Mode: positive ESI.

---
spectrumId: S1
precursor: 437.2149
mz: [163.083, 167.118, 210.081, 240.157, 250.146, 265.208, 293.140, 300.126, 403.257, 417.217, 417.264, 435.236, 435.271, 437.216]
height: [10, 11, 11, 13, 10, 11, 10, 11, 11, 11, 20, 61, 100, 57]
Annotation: Best ion formula, uncertain: C21H34NaO8+. Another ion of the same compound would help confirm this. Much of the strong signal is not assigned to this ion. RT 252 s.

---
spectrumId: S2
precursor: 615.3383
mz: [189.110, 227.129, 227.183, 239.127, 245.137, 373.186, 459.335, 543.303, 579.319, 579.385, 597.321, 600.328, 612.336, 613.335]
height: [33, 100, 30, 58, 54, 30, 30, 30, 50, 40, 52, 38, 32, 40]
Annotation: Precursor loses 2 H2O to 579.319. No formula scored well. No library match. RT 319 s.

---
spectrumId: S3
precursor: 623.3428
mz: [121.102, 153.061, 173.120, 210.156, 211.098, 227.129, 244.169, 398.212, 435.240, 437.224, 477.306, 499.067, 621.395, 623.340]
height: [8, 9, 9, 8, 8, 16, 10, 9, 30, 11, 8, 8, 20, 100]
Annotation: Fragments with one fitting formula: 121.102 C9H13+. No formula scored well. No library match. RT 337 s.

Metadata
Acquired on: maXis
Run type: blank
Method: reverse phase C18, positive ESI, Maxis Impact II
Project: Lululemon clothes study
